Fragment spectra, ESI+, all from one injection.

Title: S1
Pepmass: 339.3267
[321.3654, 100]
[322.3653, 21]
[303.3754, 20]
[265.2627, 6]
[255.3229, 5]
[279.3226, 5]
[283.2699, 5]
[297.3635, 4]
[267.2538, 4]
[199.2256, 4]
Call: Tentative composition C22H43O2+. Much of the strong signal is not assigned to this ion. Eluted at 44.8 min.

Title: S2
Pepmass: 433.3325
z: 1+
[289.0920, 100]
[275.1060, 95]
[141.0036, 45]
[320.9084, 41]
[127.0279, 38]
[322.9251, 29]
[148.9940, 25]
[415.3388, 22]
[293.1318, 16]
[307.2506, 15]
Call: Tentative composition C27H45O4+. This scan alone may not settle the call. Much of the strong signal is not assigned to this ion. Eluted at 44.1 min.

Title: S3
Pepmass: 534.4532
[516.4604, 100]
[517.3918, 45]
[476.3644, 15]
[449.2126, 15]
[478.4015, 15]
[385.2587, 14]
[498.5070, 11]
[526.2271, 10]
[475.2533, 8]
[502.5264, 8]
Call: Tentative composition C33H60NO4+. This scan alone may not settle the call. Eluted at 44.2 min.

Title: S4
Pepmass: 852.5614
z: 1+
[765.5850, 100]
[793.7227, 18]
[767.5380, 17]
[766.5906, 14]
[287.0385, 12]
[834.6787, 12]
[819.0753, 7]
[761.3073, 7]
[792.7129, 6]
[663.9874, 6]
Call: Tentative composition C43H83NO13P+. Another ion of the same compound would help confirm this. Much of the strong signal is not assigned to this ion. Eluted at 44.4 min.

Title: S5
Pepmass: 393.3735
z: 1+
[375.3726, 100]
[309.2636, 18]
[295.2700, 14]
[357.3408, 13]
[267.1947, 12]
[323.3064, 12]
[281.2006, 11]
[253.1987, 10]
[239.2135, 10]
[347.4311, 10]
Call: Tentative composition C26H49O2+. This scan alone may not settle the call. Much of the strong signal is not assigned to this ion. Eluted at 44.8 min.

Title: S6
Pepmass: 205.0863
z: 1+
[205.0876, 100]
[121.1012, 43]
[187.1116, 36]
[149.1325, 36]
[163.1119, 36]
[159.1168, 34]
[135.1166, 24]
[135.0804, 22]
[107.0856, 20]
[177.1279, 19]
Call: Assigned ions: 135.0804 C9H11O+, 121.1012 C9H13+, 107.0856 C8H11+. Tentative composition C12H13O3+. Eluted at 43.8 min.

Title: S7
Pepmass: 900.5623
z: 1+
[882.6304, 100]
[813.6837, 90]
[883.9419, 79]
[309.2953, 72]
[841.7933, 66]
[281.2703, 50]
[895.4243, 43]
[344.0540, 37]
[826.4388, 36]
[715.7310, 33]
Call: Tentative composition C47H83NO13P+. Another ion of the same compound would help confirm this. Much of the strong signal is not assigned to this ion. Eluted at 44.0 min.

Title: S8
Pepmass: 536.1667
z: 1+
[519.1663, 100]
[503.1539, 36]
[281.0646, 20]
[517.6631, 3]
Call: Likely siloxane background ion. This scan alone may not settle the call. (p = 0.93). Eluted at 44.5 min.

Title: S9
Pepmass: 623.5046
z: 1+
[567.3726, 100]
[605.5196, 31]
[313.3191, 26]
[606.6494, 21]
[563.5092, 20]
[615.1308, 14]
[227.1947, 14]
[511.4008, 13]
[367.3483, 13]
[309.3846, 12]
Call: Ion formula C41H67O4+; adduct and structure open. This scan alone may not settle the call. Much of the strong signal is not assigned to this ion. Eluted at 44.3 min.

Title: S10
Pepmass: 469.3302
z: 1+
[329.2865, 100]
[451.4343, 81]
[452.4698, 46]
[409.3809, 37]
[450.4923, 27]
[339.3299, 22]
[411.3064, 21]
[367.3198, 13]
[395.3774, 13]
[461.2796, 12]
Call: Tentative composition C28H46NaO4+. Another ion of the same compound would help confirm this. Eluted at 43.9 min.

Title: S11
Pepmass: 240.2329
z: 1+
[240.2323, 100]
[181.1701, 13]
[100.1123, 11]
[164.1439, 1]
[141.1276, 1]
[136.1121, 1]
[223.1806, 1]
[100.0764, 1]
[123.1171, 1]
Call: Fragment formulas: 141.1276 C9H17O+, 123.1171 C9H15+, 100.1123 C6H14N+, 100.0764 C5H10NO+. Tentative composition C15H30NO+. Eluted at 44.0 min.

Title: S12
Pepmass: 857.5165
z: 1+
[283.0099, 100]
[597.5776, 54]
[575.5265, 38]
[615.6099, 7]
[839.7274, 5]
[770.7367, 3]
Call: Ion C43H79NaO13P+, likely [M+Na]+ of C43H79O13P; structure open. Likely class: Glycerophospholipids. This scan alone may not settle the call. (p = 0.92). Eluted at 44.7 min.

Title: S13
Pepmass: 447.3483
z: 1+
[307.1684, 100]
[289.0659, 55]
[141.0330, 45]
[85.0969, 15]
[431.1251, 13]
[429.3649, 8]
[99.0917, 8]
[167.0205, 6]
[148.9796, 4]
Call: Ion formula C28H47O4+; adduct and structure open. This scan alone may not settle the call. Much of the strong signal is not assigned to this ion. Eluted at 43.9 min.

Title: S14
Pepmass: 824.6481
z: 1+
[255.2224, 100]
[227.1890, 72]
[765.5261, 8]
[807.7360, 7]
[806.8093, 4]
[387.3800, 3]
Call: Ion formula C44H90NO12+; adduct and structure open. This scan alone may not settle the call. Much of the strong signal is not assigned to this ion. Eluted at 44.6 min.

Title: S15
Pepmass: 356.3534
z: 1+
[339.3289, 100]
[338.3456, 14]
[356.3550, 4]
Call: Ion formula C22H46NO2+; adduct and structure open. This scan alone may not settle the call. Eluted at 44.6 min.

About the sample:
Organism: Homo sapiens
Acquired on: LTQ Orbitrap Velos
Preparation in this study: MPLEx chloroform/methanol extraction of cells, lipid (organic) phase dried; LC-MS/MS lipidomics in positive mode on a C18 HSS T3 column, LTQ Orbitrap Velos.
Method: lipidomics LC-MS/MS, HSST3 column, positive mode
Time: 0 h
Treatment: mock infection (control)
Material: primary lung fibroblasts
Dataset: Primary human fibroblasts Lipidome response to an icMERS coronavirus (GNPS)
Tags: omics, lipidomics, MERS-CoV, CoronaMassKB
